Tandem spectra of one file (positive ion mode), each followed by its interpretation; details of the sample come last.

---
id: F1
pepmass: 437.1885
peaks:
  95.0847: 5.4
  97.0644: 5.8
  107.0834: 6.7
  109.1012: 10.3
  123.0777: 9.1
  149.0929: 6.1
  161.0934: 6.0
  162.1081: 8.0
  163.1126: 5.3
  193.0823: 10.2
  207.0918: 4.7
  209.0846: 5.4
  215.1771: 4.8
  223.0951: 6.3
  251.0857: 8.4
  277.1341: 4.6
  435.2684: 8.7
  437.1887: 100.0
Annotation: Tentatively Eplerenone, COC(=O)C1CC2=CC(=O)CCC2(C)C23OC2CC2(C)C(CCC24CCC(=O)O4)C13 (C24H30O6, [M+Na]+). This scan alone may not settle the call. Confidence 0.52. Eluted at 6.3 min.
Annotated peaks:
97.0644 = C6H9O+
109.1012 = C8H13+
149.0929 = C8H14NaO+
161.0934 = C9H14NaO+
163.1126 = C11H15O+
193.0823 = C9H14NaO3+
251.0857 = C11H16NaO5+
437.1887 = C24H30NaO6+ (precursor)
Possible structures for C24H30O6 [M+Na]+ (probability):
Eplerenone, COC(=O)C1CC2=CC(=O)CCC2(C)C23OC2CC2(C)C(CCC24CCC(=O)O4)C13 0.52
other 0.48

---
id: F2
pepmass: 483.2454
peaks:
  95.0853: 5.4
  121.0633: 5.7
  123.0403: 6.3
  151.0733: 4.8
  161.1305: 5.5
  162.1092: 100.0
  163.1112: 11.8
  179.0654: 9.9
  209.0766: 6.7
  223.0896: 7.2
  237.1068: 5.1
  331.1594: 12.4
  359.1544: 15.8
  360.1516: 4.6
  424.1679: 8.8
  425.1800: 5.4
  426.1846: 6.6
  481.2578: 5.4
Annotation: Tentative composition C23H41NaO7P+. This spectrum alone may not be enough to confirm it. Some main peaks are unassigned, so the spectrum may be mixed. Eluted at 5.6 min.

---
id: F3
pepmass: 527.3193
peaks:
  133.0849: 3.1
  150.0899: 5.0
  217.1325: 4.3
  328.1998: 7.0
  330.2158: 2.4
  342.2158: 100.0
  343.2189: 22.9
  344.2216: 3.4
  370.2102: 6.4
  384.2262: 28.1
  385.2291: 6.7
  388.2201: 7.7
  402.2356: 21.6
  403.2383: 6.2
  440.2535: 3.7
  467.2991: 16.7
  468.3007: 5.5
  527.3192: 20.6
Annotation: Likely formula C29H42N4O5 ([M+H]+, ion C29H43N4O5+). Confidence 0.72. Eluted at 5.5 min.
Annotated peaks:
150.0899 = C9H12NO+
217.1325 = C13H17N2O+
328.1998 = C19H26N3O2+
342.2158 = C20H28N3O2+
370.2102 = C21H28N3O3+
384.2262 = C22H30N3O3+
388.2201 = C21H30N3O4+
402.2356 = C22H32N3O4+
467.2991 = C27H39N4O3+
527.3192 = C29H43N4O5+ (precursor)

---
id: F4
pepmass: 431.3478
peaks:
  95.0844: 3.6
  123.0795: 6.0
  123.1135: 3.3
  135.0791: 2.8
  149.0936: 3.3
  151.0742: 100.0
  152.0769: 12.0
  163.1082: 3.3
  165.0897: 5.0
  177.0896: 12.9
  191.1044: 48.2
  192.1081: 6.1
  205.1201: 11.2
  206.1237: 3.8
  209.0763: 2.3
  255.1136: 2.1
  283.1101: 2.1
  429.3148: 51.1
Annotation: Tentative composition C28H47O3+. This scan alone may not settle the call. Confidence 0.77. Eluted at 7.6 min.
Annotated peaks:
151.0742 = C9H11O2+
165.0897 = C10H13O2+
177.0896 = C11H13O2+
191.1044 = C12H15O2+
205.1201 = C13H17O2+
Possible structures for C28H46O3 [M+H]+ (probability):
Cc1c(O)cc2c(c1C)OC(C)(CCCC(C)CCCC(C)CCCC(C)C=O)CC2 (in silico) 0.09
Cc1c(O)cc2c(c1C)OC(C)(CCCC(C)CCCC(C)CCC1OC1(C)C)CC2 (in silico) 0.03
other 0.88

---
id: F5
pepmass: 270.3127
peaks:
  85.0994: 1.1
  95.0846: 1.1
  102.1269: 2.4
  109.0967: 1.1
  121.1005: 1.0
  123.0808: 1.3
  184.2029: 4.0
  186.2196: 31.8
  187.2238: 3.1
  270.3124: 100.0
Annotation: Tentative composition C18H40N+. This scan alone may not settle the call. Confidence 0.83. Eluted at 6.7 min.
Annotated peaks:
102.1269 = C6H16N+
186.2196 = C12H28N+
270.3124 = C18H40N+ (precursor)

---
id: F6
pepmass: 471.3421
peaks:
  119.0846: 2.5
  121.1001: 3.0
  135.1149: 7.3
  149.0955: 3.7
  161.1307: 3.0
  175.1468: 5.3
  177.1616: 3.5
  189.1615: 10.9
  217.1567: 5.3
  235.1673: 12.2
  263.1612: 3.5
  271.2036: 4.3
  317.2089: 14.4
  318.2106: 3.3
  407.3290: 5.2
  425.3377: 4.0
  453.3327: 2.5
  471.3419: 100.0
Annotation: [M+H]+ of C30H46O4, probably enoxolone, CC1(C(=O)O)CCC2(C)CCC3(C)C(=CC(=O)C4C5(C)CCC(O)C(C)(C)C5CCC43C)C2C1. This scan alone may not settle the call. Confidence 0.80. Eluted at 7.3 min.
Annotated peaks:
119.0846 = C9H11+
121.1001 = C9H13+
135.1149 = C10H15+
149.0955 = C10H13O+
161.1307 = C12H17+
175.1468 = C13H19+
177.1616 = C13H21+
189.1615 = C14H21+
217.1567 = C15H21O+
235.1673 = C15H23O2+
263.1612 = C16H23O3+
271.2036 = C19H27O+
317.2089 = C20H29O3+
407.3290 = C29H43O+
425.3377 = C29H45O2+
453.3327 = C30H45O3+
471.3419 = C30H47O4+ (precursor)
Possible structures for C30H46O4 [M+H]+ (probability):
enoxolone, CC1(C(=O)O)CCC2(C)CCC3(C)C(=CC(=O)C4C5(C)CCC(O)C(C)(C)C5CCC43C)C2C1 0.80
other 0.20

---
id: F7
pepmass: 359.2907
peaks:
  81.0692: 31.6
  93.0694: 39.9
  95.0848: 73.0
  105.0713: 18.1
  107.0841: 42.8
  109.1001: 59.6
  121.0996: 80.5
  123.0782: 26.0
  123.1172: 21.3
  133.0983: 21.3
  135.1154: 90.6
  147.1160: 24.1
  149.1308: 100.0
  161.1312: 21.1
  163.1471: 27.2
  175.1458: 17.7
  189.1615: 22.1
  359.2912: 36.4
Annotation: Likely Lithocholic acid, CC(CCC(=O)O)C1CCC2C3CCC4CC(O)CCC4(C)C3CCC12C or a close isomer (C24H40O3, [M+H-H2O]+). Likely class: Steroids and steroid derivatives. Confidence 0.82. Eluted at 7.4 min.
Annotated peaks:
81.0692 = C6H9+
93.0694 = C7H9+
95.0848 = C7H11+
105.0713 = C8H9+
107.0841 = C8H11+
109.1001 = C8H13+
121.0996 = C9H13+
123.1172 = C9H15+
135.1154 = C10H15+
147.1160 = C11H15+
149.1308 = C11H17+
161.1312 = C12H17+
163.1471 = C12H19+
175.1458 = C13H19+
189.1615 = C14H21+
359.2912 = C24H39O2+ (precursor)
Possible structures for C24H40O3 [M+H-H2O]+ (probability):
Lithocholic acid, CC(CCC(=O)O)C1CCC2C3CCC4CC(O)CCC4(C)C3CCC12C 0.47
CC(CCC(=O)O)C1CCC2C3CCC4CCCC(O)C4(C)C3CCC12C 0.04
7alpha-Hydroxy-5beta-cholan-24-oic Acid, CC(CCC(=O)O)C1CCC2C3C(O)CC4CCCCC4(C)C3CCC12C 0.03
other 0.46

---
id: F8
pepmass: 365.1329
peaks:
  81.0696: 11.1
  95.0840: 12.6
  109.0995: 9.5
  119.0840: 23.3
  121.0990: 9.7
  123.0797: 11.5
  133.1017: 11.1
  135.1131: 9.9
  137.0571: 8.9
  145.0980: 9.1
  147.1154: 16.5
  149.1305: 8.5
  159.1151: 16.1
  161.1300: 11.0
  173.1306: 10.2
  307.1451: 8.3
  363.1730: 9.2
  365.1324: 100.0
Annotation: Tentative composition C20H22NaO5+. This scan alone may not settle the call. Confidence 0.69. Eluted at 7.1 min.
Annotated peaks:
81.0696 = C6H9+
133.1017 = C10H13+
137.0571 = C6H10NaO2+
365.1324 = C20H22NaO5+ (precursor)

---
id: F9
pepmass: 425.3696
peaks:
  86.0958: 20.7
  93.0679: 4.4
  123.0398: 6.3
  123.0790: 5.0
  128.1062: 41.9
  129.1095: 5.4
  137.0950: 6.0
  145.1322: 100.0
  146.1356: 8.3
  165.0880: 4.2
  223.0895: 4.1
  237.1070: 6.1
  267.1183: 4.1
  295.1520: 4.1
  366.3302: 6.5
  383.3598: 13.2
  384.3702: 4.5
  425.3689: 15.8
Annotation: Likely formula C25H48N2O3 ([M+H]+, ion C25H49N2O3+). Confidence 0.87. Eluted at 7.2 min.
Annotated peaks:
86.0958 = C5H12N+
93.0679 = C7H9+
128.1062 = C7H14NO+
137.0950 = C9H13O+
145.1322 = C7H17N2O+
383.3598 = C23H47N2O2+
425.3689 = C25H49N2O3+ (precursor)

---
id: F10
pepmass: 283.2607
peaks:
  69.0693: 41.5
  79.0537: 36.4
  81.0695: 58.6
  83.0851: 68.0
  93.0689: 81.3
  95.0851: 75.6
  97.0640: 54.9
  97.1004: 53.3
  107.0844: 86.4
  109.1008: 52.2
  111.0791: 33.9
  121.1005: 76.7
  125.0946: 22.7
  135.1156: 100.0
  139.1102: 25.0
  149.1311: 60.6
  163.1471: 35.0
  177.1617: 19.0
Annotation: Likely formula C18H34O2 ([M+H]+, ion C18H35O2+). Confidence 0.86. Eluted at 7.6 min.
Annotated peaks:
69.0693 = C5H9+
79.0537 = C6H7+
81.0695 = C6H9+
83.0851 = C6H11+
93.0689 = C7H9+
95.0851 = C7H11+
97.0640 = C6H9O+
97.1004 = C7H13+
107.0844 = C8H11+
109.1008 = C8H13+
111.0791 = C7H11O+
121.1005 = C9H13+
125.0946 = C8H13O+
135.1156 = C10H15+
139.1102 = C9H15O+
149.1311 = C11H17+

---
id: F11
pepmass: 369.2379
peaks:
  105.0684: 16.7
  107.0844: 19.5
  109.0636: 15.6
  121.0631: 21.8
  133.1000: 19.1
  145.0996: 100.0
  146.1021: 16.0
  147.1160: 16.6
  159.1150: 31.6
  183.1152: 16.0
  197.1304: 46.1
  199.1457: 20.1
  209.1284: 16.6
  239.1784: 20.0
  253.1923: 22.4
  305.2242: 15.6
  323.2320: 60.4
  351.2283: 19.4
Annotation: Tentative composition C24H33O3+. This scan alone may not settle the call. Confidence 0.75. Eluted at 6.0 min.
Annotated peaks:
105.0684 = C8H9+
107.0844 = C8H11+
109.0636 = C7H9O+
121.0631 = C8H9O+
133.1000 = C10H13+
145.0996 = C11H13+
147.1160 = C11H15+
159.1150 = C12H15+
183.1152 = C14H15+
197.1304 = C15H17+
199.1457 = C15H19+
239.1784 = C18H23+
253.1923 = C19H25+
305.2242 = C23H29+
351.2283 = C24H31O2+

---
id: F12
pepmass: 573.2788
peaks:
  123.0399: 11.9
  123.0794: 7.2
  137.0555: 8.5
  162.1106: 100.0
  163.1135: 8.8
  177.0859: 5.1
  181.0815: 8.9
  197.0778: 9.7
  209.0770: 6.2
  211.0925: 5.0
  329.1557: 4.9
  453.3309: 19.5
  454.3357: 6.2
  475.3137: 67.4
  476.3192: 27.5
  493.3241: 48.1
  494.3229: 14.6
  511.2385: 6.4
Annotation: Likely formula C30H46O7S ([M+Na]+, ion C30H46NaO7S+). This scan alone may not settle the call. Confidence 0.84. Eluted at 6.3 min.
Annotated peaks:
123.0399 = C5H8NaO2+
137.0555 = C6H10NaO2+
181.0815 = C8H14NaO3+
197.0778 = C8H14NaO4+
209.0770 = C9H14NaO4+
211.0925 = C9H16NaO4+
453.3309 = C28H46NaO3+
475.3137 = C30H44NaO3+
493.3241 = C30H46NaO4+

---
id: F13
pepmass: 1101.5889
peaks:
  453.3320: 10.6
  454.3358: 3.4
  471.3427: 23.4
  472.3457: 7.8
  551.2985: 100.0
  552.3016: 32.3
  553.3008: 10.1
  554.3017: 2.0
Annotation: Tentative composition C60H93O14S2+. Some main peaks are unassigned, so the spectrum may be mixed. Eluted at 6.1 min.

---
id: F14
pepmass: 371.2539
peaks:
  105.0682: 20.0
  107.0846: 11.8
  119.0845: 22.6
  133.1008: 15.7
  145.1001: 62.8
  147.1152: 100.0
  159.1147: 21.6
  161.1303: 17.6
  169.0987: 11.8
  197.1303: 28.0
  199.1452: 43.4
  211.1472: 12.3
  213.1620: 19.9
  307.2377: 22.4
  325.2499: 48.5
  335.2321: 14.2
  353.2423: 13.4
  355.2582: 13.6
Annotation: Tentative composition C24H35O3+. Another ion of the same compound would help confirm this. Confidence 0.82. Eluted at 6.2 min.
Annotated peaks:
105.0682 = C8H9+
107.0846 = C8H11+
119.0845 = C9H11+
133.1008 = C10H13+
145.1001 = C11H13+
147.1152 = C11H15+
159.1147 = C12H15+
161.1303 = C12H17+
169.0987 = C13H13+
197.1303 = C15H17+
211.1472 = C16H19+
213.1620 = C16H21+
307.2377 = C23H31+
325.2499 = C23H33O+
335.2321 = C24H31O+

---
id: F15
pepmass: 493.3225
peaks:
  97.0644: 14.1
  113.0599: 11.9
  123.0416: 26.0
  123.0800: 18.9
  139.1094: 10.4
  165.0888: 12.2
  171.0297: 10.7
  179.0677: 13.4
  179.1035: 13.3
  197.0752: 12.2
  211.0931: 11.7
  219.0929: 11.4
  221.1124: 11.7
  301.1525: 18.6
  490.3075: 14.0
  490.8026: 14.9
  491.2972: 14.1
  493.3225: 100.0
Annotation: [M+Na]+ of C30H46O4, probably enoxolone, CC1(C(=O)O)CCC2(C)CCC3(C)C(=CC(=O)C4C5(C)CCC(O)C(C)(C)C5CCC43C)C2C1. Another ion of the same compound would help confirm this. Confidence 0.79. Eluted at 7.3 min.
Annotated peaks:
97.0644 = C6H9O+
113.0599 = C6H9O2+
123.0416 = C5H8NaO2+
139.1094 = C7H16NaO+
179.0677 = C8H12NaO3+
179.1035 = C9H16NaO2+
211.0931 = C9H16NaO4+
221.1124 = C11H18NaO3+
493.3225 = C30H46NaO4+ (precursor)

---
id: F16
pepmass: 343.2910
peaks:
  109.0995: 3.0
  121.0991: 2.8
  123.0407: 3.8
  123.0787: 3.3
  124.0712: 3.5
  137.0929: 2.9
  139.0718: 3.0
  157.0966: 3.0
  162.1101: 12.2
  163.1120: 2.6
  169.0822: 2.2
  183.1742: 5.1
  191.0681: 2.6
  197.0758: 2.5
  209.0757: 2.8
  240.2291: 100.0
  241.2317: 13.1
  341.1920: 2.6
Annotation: Tentative composition C19H39N2O3+. Confidence 0.79. Eluted at 5.7 min.
Annotated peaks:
162.1101 = C7H16NO3+
183.1742 = C12H23O+
240.2291 = C15H30NO+

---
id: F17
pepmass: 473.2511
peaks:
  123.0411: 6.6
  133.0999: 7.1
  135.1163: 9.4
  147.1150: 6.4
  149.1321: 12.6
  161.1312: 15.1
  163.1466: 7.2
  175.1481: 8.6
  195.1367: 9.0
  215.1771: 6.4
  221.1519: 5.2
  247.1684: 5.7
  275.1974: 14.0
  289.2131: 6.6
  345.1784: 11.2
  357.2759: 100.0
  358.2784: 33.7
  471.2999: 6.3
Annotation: Tentative composition C24H41O7S+. This scan alone may not settle the call. Some main peaks are unassigned, so the spectrum may be mixed. Eluted at 5.6 min.

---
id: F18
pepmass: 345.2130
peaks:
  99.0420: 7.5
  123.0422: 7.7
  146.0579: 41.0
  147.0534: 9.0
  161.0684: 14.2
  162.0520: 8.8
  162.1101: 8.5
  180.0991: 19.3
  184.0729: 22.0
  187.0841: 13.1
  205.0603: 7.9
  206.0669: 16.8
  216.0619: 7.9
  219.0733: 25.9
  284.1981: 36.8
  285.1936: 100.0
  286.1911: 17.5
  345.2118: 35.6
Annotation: Likely formula C20H28N2O3 ([M+H]+, ion C20H29N2O3+). This scan alone may not settle the call. Confidence 0.72. Eluted at 5.9 min.
Annotated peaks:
99.0420 = C5H7O2+
123.0422 = C7H7O2+
146.0579 = C9H8NO+
147.0534 = C8H7N2O+
187.0841 = C11H11N2O+
205.0603 = C10H9N2O3+
219.0733 = C11H11N2O3+
284.1981 = C19H26NO+
285.1936 = C18H25N2O+

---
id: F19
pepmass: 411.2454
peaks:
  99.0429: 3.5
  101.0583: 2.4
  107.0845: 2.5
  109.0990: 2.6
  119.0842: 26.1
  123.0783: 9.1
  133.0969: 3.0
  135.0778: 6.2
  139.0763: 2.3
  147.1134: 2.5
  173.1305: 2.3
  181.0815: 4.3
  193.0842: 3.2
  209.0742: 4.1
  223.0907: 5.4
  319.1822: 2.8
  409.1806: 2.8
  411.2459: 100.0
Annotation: Likely formula C24H36O4 ([M+Na]+, ion C24H36NaO4+). This scan alone may not settle the call. Confidence 0.78. Eluted at 6.2 min.
Annotated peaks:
101.0583 = C5H9O2+
135.0778 = C7H12NaO+
139.0763 = C8H11O2+
181.0815 = C8H14NaO3+
411.2459 = C24H36NaO4+ (precursor)
Possible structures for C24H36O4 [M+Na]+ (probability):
3,12-Diketocholanic acid, CC(CCC(=O)O)C1CCC2C3CCC4CC(=O)CCC4(C)C3CC(=O)C12C 0.32
7alpha-hydroxy-3-oxochol-4-en-24-oate, CC(CCC(=O)O)C1CCC2C3C(O)CC4=CC(=O)CCC4(C)C3CCC12C 0.16
3,6-Diketocholanic acid, CC(CCC(=O)O)C1CCC2C3CC(=O)C4CC(=O)CCC4(C)C3CCC12C 0.06
other 0.46

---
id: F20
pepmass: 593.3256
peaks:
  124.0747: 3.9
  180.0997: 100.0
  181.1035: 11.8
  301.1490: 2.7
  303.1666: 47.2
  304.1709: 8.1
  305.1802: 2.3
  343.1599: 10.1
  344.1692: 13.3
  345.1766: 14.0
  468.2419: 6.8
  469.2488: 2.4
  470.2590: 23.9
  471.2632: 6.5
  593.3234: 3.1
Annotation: Likely formula C33H44N4O6 ([M+H]+, ion C33H45N4O6+). This scan alone may not settle the call. Confidence 0.77. Eluted at 5.8 min.
Annotated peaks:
343.1599 = C14H23N4O6+
468.2419 = C27H34NO6+
470.2590 = C26H36N3O5+
Possible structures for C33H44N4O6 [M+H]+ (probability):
Urobilinogen, CCC1=C(C)C(Cc2[nH]c(Cc3[nH]c(CC4NC(=O)C(C)=C4CC)c(C)c3CCC(=O)O)c(CCC(=O)O)c2C)NC1=O 0.34
CCC1=C(C)C(Cc2[nH]c(Cc3[nH]c(CC4NC(=O)C(CC)=C4C)c(C)c3CCC(=O)O)c(CCC(=O)O)c2C)NC1=O 0.10
other 0.56

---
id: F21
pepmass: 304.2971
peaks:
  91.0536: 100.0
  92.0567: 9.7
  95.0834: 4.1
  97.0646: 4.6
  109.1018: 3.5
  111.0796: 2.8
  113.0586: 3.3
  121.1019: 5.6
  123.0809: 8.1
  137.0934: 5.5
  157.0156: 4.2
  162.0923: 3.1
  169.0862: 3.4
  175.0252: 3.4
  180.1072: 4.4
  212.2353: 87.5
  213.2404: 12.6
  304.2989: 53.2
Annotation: Likely Benzododecinium, CCCCCCCCCCCC[N+](C)(C)Cc1ccccc1 or a close isomer (C21H38N, [M]+). This scan alone may not settle the call. Confidence 0.82. Eluted at 7.0 min.
Annotated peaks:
91.0536 = C7H7+
95.0834 = C7H11+
121.1019 = C9H13+
212.2353 = C14H30N+
304.2989 = C21H38N+ (precursor)
Possible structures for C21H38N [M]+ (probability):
Benzododecinium, CCCCCCCCCCCC[N+](C)(C)Cc1ccccc1 0.82
other 0.18

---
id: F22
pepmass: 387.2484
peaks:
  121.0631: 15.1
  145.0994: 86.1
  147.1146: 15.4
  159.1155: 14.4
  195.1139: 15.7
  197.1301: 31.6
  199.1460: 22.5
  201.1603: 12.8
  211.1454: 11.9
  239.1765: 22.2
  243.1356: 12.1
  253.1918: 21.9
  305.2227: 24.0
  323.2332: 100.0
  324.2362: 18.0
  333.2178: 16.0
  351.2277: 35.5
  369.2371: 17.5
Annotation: Tentative composition C24H35O4+. Likely class: Steroids and steroid derivatives. This scan alone may not settle the call. Confidence 0.87. Eluted at 6.0 min.
Annotated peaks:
121.0631 = C8H9O+
145.0994 = C11H13+
147.1146 = C11H15+
159.1155 = C12H15+
197.1301 = C15H17+
199.1460 = C15H19+
211.1454 = C16H19+
239.1765 = C18H23+
243.1356 = C16H19O2+
253.1918 = C19H25+
305.2227 = C23H29+
323.2332 = C23H31O+
333.2178 = C24H29O+
351.2277 = C24H31O2+
369.2371 = C24H33O3+
Possible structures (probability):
3a-7,12-diketo-cholanic-acid, CC(CCC(=O)O)C1CCC2C3C(=O)CC4CC(O)CCC4(C)C3CC(=O)C12C as [M+H-H2O]+ 0.09
3,12-Dioxo-5beta-chol-7-en-24-oic Acid, CC(CCC(=O)O)C1CCC2C3=CCC4CC(=O)CCC4(C)C3CC(=O)C21C as [M+H]+ 0.07
other 0.84

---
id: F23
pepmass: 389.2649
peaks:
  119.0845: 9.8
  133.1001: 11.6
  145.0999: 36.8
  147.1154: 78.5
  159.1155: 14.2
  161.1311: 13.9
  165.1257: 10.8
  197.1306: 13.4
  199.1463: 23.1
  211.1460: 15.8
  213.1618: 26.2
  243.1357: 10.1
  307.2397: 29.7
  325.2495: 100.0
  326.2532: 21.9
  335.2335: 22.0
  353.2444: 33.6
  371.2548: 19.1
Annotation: Tentatively 3,12-Diketocholanic acid, CC(CCC(=O)O)C1CCC2C3CCC4CC(=O)CCC4(C)C3CC(=O)C12C (C24H36O4, [M+H]+). Confidence 0.69. Eluted at 6.2 min.
Annotated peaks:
119.0845 = C9H11+
133.1001 = C10H13+
145.0999 = C11H13+
147.1154 = C11H15+
159.1155 = C12H15+
161.1311 = C12H17+
165.1257 = C11H17O+
197.1306 = C15H17+
199.1463 = C15H19+
211.1460 = C16H19+
213.1618 = C16H21+
243.1357 = C16H19O2+
307.2397 = C23H31+
325.2495 = C23H33O+
335.2335 = C24H31O+
353.2444 = C24H33O2+
371.2548 = C24H35O3+
Possible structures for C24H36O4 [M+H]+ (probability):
3,12-Diketocholanic acid, CC(CCC(=O)O)C1CCC2C3CCC4CC(=O)CCC4(C)C3CC(=O)C12C 0.69
7,12-Dioxo-5beta-cholan-24-oic acid, CC(CCC(=O)O)C1CCC2C3C(=O)CC4CCCCC4(C)C3CC(=O)C12C 0.03
other 0.28

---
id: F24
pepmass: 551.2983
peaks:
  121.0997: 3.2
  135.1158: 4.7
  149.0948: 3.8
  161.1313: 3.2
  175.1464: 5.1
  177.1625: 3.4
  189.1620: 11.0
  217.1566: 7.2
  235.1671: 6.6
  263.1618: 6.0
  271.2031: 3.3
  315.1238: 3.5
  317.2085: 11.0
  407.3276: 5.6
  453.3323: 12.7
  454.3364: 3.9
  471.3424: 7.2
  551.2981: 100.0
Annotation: Likely formula C30H46O7S ([M+H]+, ion C30H47O7S+). Likely class: Prenol lipids. This scan alone may not settle the call. Confidence 0.83. Eluted at 6.1 min.
Annotated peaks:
121.0997 = C9H13+
135.1158 = C10H15+
149.0948 = C10H13O+
161.1313 = C12H17+
175.1464 = C13H19+
177.1625 = C13H21+
189.1620 = C14H21+
217.1566 = C15H21O+
235.1671 = C15H23O2+
263.1618 = C16H23O3+
271.2031 = C19H27O+
317.2085 = C20H29O3+
407.3276 = C29H43O+
453.3323 = C30H45O3+
471.3424 = C30H47O4+
551.2981 = C30H47O7S+ (precursor)
Possible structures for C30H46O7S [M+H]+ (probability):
CC1(C(=O)O)CCC2(C)CCC3(C)C(=CC(=O)C4C5(C)CCC(OS(=O)(=O)O)C(C)(C)C5CCC43C)C2C1 (in silico) 0.16
other 0.84

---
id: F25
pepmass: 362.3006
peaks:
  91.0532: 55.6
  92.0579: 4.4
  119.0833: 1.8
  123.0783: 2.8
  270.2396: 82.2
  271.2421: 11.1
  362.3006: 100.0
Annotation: [M]+ of C23H40NO2; a weak lead is C[N+](C)(CCCCCCCCCCCCCC(=O)O)Cc1ccccc1 or something close to it. Confidence 0.60. Eluted at 5.8 min.
Annotated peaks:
91.0532 = C7H7+
270.2396 = C16H32NO2+
362.3006 = C23H40NO2+ (precursor)
Possible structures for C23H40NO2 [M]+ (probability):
C[N+](C)(CCCCCCCCCCCCCC(=O)O)Cc1ccccc1 0.60
Benzyl-(1-ethoxycarbonyl-undecyl)-dimethyl-ammonium, CCCCCCCCCCC(C(=O)OCC)[N+](C)(C)Cc1ccccc1 0.03
other 0.37

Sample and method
Source: Homo sapiens
Acquired on: maXis
Run details: extract: 90% ethanol, resuspended in 50% methanol; method: C18 RP-UHPLC, positive ESI, Bruker maXis Impact HD; material: feces (swab extract)
Title: feeding study
